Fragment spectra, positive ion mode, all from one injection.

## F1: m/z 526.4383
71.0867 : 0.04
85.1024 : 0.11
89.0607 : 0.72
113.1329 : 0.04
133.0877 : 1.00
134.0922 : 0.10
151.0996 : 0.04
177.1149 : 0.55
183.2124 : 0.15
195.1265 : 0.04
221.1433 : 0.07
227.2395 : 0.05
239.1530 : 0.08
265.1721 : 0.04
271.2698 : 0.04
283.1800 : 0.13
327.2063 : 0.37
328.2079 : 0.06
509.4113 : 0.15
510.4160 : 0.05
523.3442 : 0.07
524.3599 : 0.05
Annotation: Ion formula probably C27H60NO8+. A better scan would help confirm this. Retention 7.7 min.
Fragment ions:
509.4113 C27H57O8+ (NH3 lost)
227.2395 C15H31O+
183.2124 C13H27+
85.1024 C6H13+
71.0867 C5H11+

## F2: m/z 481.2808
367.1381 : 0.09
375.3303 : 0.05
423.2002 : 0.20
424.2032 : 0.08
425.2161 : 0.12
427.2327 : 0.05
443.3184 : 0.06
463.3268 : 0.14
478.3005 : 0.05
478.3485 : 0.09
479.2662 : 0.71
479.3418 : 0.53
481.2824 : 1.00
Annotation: Ion formula probably C32H37N2O2+. A better scan would help confirm this. Retention 8.3 min.

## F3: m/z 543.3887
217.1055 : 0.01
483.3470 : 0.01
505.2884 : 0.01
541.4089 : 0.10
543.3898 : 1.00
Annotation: Ion formula probably C28H56NaO8+. Another ion of the same compound would help confirm this. Retention 8.4 min.

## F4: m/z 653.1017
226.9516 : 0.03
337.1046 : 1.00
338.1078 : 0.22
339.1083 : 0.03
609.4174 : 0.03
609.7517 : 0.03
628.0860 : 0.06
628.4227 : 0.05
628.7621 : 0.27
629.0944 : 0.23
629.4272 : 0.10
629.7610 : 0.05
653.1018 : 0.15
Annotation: Tentative formulas, best first: C27H25O19+ (57% of fragment height). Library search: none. Retention 10.6 min.

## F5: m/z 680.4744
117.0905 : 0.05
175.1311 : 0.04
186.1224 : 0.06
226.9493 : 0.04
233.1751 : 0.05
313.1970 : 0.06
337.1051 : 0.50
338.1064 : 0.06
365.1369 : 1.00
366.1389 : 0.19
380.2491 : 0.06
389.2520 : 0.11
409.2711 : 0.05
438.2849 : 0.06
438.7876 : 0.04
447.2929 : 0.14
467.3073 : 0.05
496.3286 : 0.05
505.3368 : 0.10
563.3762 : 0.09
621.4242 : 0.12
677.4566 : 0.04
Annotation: Tentative formulas, best first: C35H70NO9S+ (96% of fragment height). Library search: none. Retention 11.2 min.

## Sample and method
Source: Homo sapiens
Mass spectrometer: impact
Method: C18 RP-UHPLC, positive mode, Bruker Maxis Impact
Title: SEED - Disease-associated microbial species, for disease diagnosis and preventionof Type I diabetes
Tags: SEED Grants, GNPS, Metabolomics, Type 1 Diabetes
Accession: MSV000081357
